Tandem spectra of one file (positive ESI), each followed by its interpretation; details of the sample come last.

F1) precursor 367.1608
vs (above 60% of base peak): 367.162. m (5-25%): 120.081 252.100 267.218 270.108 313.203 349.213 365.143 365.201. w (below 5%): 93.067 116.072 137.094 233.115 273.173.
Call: Tentative composition C19H24N2NaO4+. This scan alone may not settle the call. Retention time: 3.9 min.

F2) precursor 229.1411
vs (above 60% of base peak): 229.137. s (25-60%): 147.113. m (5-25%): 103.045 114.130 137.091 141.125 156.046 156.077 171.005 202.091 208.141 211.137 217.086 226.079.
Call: Formula: undetermined. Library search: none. Retention time: 3.4 min.

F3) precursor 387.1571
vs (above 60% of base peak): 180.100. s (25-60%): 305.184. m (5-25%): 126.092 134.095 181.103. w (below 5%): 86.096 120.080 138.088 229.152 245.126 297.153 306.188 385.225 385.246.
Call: Ranked ion formulas (unconfirmed): C17H27N2O6S+ 0.14. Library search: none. Retention time: 3.4 min.

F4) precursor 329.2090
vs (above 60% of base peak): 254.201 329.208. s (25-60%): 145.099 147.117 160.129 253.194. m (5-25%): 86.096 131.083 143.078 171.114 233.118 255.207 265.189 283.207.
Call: Fragments with one fitting formula: 86.096 C5H12N+. Formula: undetermined. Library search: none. Retention time: 3.7 min.

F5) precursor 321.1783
vs (above 60% of base peak): 303.167 [C17H23N2O3+ (loss of H2O)] 321.177 [precursor]. s (25-60%): 126.090 [C7H12NO+] 136.076 [C8H10NO+] 150.089 [C9H12NO+] 161.127 [C7H17N2O2+] 168.100 [C9H14NO2+] 178.084 [C10H12NO2+] 221.148 [C9H21N2O4+] 303.126. m (5-25%): 179.139 [C7H19N2O3+] 196.096 [C10H14NO3+] 239.162 [C14H23O3+ (loss of C3H2N2O)] 300.153.
Call: Likely formula C17H24N2O4 ([M+H]+, ion C17H25N2O4+). This scan alone may not settle the call. Retention time: 3.8 min.

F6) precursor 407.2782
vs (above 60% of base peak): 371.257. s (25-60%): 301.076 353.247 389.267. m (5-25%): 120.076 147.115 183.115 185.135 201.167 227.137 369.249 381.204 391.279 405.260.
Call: Neutral losses: H2O to 389.267, 2 H2O to 371.257, 3 H2O to 353.247. Formula: undetermined. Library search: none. Retention time: 3.9 min.

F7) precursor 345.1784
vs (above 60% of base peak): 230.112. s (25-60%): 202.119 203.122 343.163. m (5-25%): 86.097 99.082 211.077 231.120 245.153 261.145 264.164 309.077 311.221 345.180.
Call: Tentative composition C19H25N2O4+. This scan alone may not settle the call. Retention time: 3.8 min.

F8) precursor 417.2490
vs (above 60% of base peak): 258.156 [C15H20N3O+] 286.154 417.246 [precursor]. s (25-60%): 159.089 [C10H11N2+] 170.058 [C11H8NO+] 186.124 [C13H16N+] 241.132 [C15H17N2O+]. m (5-25%): 86.095 [C5H12N+] 120.079 [C8H10N+] 130.064 [C9H8N+] 132.079 [C9H10N+] 187.083 [C11H11N2O+] 213.136 [C14H17N2+] 400.220 [C22H30N3O4+ (loss of NH3)].
Call: Tentatively CCC(C)C(NC(=O)C(NC(=O)C(N)Cc1c[nH]c2ccccc12)C(C)C)C(=O)O or a related isomer (C22H32N4O4, [M+H]+). Retention time: 3.4 min.
Possible structures for C22H32N4O4 [M+H]+ (probability): 14% CC(C)CC(NC(=O)C(NC(=O)C(N)Cc1c[nH]c2ccccc12)C(C)C)C(=O)O; 10% CCC(C)C(NC(=O)C(NC(=O)C(N)Cc1c[nH]c2ccccc12)C(C)C)C(=O)O; 76% other

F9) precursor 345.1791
vs (above 60% of base peak): 230.116 [C14H16NO2+]. s (25-60%): 202.120 [C13H16NO+]. m (5-25%): 231.117 309.080 326.103 343.112 345.182. w (below 5%): 121.102 209.100 240.041 289.175 [C18H25O3+ (loss of CN2O)] 293.208 329.178 343.224.
Call: Likely formula C19H24N2O4 ([M+H]+, ion C19H25N2O4+). This scan alone may not settle the call. Retention time: 3.8 min.

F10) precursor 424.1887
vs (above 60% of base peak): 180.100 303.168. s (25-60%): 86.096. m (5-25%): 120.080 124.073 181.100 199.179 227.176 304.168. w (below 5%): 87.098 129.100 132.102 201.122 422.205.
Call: Fragments with one fitting formula: 120.080 C8H10N+, 86.096 C5H12N+. Ranked ion formulas (unconfirmed): C20H30N3O5S+ 0.11. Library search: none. Retention time: 3.3 min.

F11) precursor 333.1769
vs (above 60% of base peak): 333.175 [precursor]. s (25-60%): 236.123 [C11H19NNaO3+ (loss of C5H7NO)]. m (5-25%): 120.083 216.104 217.099 218.114 237.122 267.177. w (below 5%): 86.095 [C5H12N+] 131.088 166.085 [C9H12NO2+] 170.096 [C12H12N+] 202.101 249.160.
Call: Tentative composition C16H26N2NaO4+. This scan alone may not settle the call. Retention time: 3.6 min.

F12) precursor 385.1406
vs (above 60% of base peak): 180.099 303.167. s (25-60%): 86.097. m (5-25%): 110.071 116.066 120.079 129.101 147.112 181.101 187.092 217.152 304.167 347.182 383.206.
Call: Fragments with one fitting formula: 86.097 C5H12N+. Formula: undetermined. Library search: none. Retention time: 3.3 min.

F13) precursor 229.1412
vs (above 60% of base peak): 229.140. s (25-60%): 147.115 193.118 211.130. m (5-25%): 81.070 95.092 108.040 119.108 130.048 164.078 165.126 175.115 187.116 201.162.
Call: Tentative composition C12H21O4+. Retention time: 3.4 min.

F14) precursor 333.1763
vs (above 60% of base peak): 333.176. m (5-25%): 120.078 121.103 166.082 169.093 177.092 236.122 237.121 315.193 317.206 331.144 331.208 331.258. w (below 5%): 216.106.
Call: Tentative composition C16H26N2NaO4+. This scan alone may not settle the call. Retention time: 3.6 min.

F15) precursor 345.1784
vs (above 60% of base peak): 230.115 [C14H16NO2+]. s (25-60%): 202.120 [C13H16NO+]. m (5-25%): 203.122 231.117 345.177 [precursor]. w (below 5%): 99.079 155.106 171.110 202.085 228.101 [C14H14NO2+] 232.122 232.156 275.197 291.189.
Call: Likely formula C19H24N2O4 ([M+H]+, ion C19H25N2O4+). Retention time: 3.9 min.
Possible structures for C19H24N2O4 [M+H]+ (probability): 16% CC(C)C(NC(=O)C=Cc1ccccc1)C(=O)N1CCCC1C(=O)O; 7% O=C(O)C1CCCN1C(=O)C1CCCN1C(=O)CCc1ccccc1 (in silico); 77% other

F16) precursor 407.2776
vs (above 60% of base peak): 371.256 [C24H35O3+ (loss of 2 H2O)] 389.267 [C24H37O4+ (loss of H2O)]. s (25-60%): 353.246 [C24H33O2+ (loss of 3 H2O)]. m (5-25%): 86.094 95.083 123.080 [C8H11O+] 157.097 245.151 [C16H21O2+] 335.234 [C24H31O+ (loss of H8O4)] 354.253 372.260 390.273 407.280 [precursor]. w (below 5%): 183.115 [C14H15+].
Call: Tentatively 3-Dehydrocholic acid, CC(CCC(=O)O)C1CCC2C3C(O)CC4CC(=O)CCC4(C)C3CC(O)C12C or a related isomer (C24H38O5, [M+H]+). Class: Steroids and steroid derivatives. Retention time: 3.8 min.
Possible structures for C24H38O5 [M+H]+ (probability): 24% 3-Dehydrocholic acid, CC(CCC(=O)O)C1CCC2C3C(O)CC4CC(=O)CCC4(C)C3CC(O)C12C; 76% other

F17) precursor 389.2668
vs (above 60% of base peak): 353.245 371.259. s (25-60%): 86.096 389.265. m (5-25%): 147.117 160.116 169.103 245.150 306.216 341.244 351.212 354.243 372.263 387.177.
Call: Neutral losses: 2 H2O to 353.245. Fragments with one fitting formula: 86.096 C5H12N+. Formula: undetermined. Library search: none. Retention time: 3.7 min.

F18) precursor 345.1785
vs (above 60% of base peak): 230.114 [C14H16NO2+]. s (25-60%): 202.119 [C13H16NO+]. m (5-25%): 99.079 [C6H11O+] 111.084 153.022 163.072 [C10H11O2+] 173.114 [C9H17O3+] 231.119 293.213 307.185 308.016 309.200 311.224 343.130.
Call: Tentative composition C19H25N2O4+. Retention time: 3.9 min.

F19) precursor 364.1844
vs (above 60% of base peak): 336.189 [C17H26N3O4+ (loss of CO)] 364.184 [precursor]. m (5-25%): 116.069 [C5H10NO2+] 193.132 [C11H17N2O+] 207.111 [C11H15N2O2+] 212.124 [C11H18NO3+] 221.127 [C12H17N2O2+] 223.145 [C17H19+] 239.136 [C12H19N2O3+] 292.196 320.187 331.188 337.196. w (below 5%): 362.199.
Call: Tentative composition C18H26N3O5+. This scan alone may not settle the call. Retention time: 3.6 min.

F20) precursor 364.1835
vs (above 60% of base peak): 336.190 [C17H26N3O4+ (loss of CO)] 364.183 [precursor]. m (5-25%): 110.058 [C6H8NO+] 116.069 [C5H10NO2+] 125.068 [C6H9N2O+] 183.073 [C8H11N2O3+] 193.131 [C11H17N2O+] 207.110 [C11H15N2O2+] 221.127 [C12H17N2O2+] 223.140 239.136 [C12H19N2O3+] 292.198 [C16H26N3O2+ (loss of C2O3)] 320.194 [C17H26N3O3+ (loss of CO2)] 337.194.
Call: Tentative composition C18H26N3O5+. This scan alone may not settle the call. Retention time: 3.5 min.

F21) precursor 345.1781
vs (above 60% of base peak): 230.115 [C14H16NO2+]. s (25-60%): 202.120 [C13H16NO+]. m (5-25%): 203.124 231.119 345.177 [precursor]. w (below 5%): 105.067 131.045 146.094 147.105 184.129 200.107 228.097 293.144 325.191.
Call: Likely formula C19H24N2O4 ([M+H]+, ion C19H25N2O4+). Retention time: 3.9 min.
Possible structures for C19H24N2O4 [M+H]+ (probability): 16% CC(C)C(NC(=O)C=Cc1ccccc1)C(=O)N1CCCC1C(=O)O; 7% O=C(O)C1CCCN1C(=O)C1CCCN1C(=O)CCc1ccccc1 (in silico); 77% other

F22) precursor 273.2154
vs (above 60% of base peak): 273.215 [precursor]. s (25-60%): 86.096 [C5H12N+] 160.132 [C8H18NO2+]. m (5-25%): 84.044 [C4H6NO+] 120.075 123.114 [C9H15+] 154.071 182.108 199.177 [C11H23N2O+ (loss of C3H6O2)] 223.117 255.036 256.155 261.128 271.244.
Call: Likely formula C14H28N2O3 ([M+H]+, ion C14H29N2O3+). This scan alone may not settle the call. Retention time: 3.6 min.

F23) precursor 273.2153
vs (above 60% of base peak): 160.132 [C8H18NO2+] 273.215 [precursor]. s (25-60%): 86.095 [C5H12N+]. m (5-25%): 161.131 [C12H17+] 169.062 199.173 200.186 213.200 219.078 234.085 260.115. w (below 5%): 87.101 113.945 124.075 [C7H10NO+].
Call: Likely formula C14H28N2O3 ([M+H]+, ion C14H29N2O3+). This scan alone may not settle the call. Retention time: 3.6 min.

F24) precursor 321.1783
vs (above 60% of base peak): 321.178 [precursor]. s (25-60%): 150.088 168.099 [C9H14NO2+] 178.083 [C10H12NO2+] 196.094 [C10H14NO3+] 293.185 [C16H25N2O3+ (loss of CO)] 303.169 [C17H23N2O3+ (loss of H2O)]. m (5-25%): 83.085 [C6H11+] 126.089 [C7H12NO+] 136.074 [C8H10NO+] 221.150 [C14H21O2+] 275.173 [C16H23N2O2+ (loss of CH2O2)] 294.186 304.174.
Call: Likely formula C17H24N2O4 ([M+H]+, ion C17H25N2O4+). Retention time: 3.8 min.

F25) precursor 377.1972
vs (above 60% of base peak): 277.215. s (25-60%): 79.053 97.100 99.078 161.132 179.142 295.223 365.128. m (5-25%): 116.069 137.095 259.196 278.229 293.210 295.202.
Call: Fragments with one fitting formula: 116.069 C5H10NO2+, 97.100 C7H13+. Formula: undetermined. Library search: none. Retention time: 4.0 min.

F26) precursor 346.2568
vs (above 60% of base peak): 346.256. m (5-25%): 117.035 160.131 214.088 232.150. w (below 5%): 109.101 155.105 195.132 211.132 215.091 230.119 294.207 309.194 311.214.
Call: Tentative composition C18H36NO5+. This scan alone may not settle the call. Retention time: 4.0 min.

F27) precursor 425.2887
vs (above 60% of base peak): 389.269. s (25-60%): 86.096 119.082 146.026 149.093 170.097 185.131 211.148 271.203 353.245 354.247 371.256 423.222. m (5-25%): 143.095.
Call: Neutral losses: 3 H2O to 371.256. Fragments with one fitting formula: 86.096 C5H12N+. Formula: undetermined. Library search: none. Retention time: 3.8 min.

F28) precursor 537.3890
vs (above 60% of base peak): 537.389 [precursor]. m (5-25%): 86.095 [C5H12N+] 120.079 [C8H10N+] 129.101 [C6H13N2O+] 130.084 [C6H12NO2+] 147.109 175.116 229.152 [C11H21N2O3+] 411.163 483.357 [C30H47N2O3+ (loss of 3 H2O)] 501.369 [C30H49N2O4+ (loss of 2 H2O)] 502.369 519.378 [C30H51N2O5+ (loss of H2O)] 535.374.
Call: Tentative composition C30H53N2O6+. Retention time: 3.8 min.

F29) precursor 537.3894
vs (above 60% of base peak): 537.388 [precursor]. m (5-25%): 84.082 86.096 [C5H12N+] 129.102 [C6H13N2O+] 130.085 [C6H12NO2+] 147.113 [C6H15N2O2+] 501.362 [C30H49N2O4+ (loss of 2 H2O)] 519.375 [C30H51N2O5+ (loss of H2O)]. w (below 5%): 120.081 [C8H10N+] 201.118 483.358 [C30H47N2O3+ (loss of 3 H2O)] 534.320 535.288 535.366.
Call: Likely formula C30H52N2O6 ([M+H]+, ion C30H53N2O6+). Retention time: 3.8 min.
Possible structures for C30H52N2O6 [M+H]+ (probability): 8% Lys-bMCA, CC(CCC(=O)NC(CCCCN)C(=O)O)C1CCC2C3C(O)C(O)C4CC(O)CCC4(C)C3CCC12C (in silico); 5% CC(CC(O)C(=O)NC(CCCCN)C(=O)O)C1CCC2C3C(O)CC4CC(O)CCC4(C)C3CCC12C (in silico); 5% Lys-CA, CC(CCC(=O)NC(CCCCN)C(=O)O)C1CCC2C3C(O)CC4CC(O)CCC4(C)C3CC(O)C12C; 82% other

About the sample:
Species: Mus musculus
Instrument: maXis
Genotype: wild type
Method: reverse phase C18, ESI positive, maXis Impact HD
Material: feces
Time: 6 months
Antibiotics: none
Health: obese only
Strain: C57Bl/6
Extract: ethanol-water (9:1)
Treatment: high-fat diet
Title: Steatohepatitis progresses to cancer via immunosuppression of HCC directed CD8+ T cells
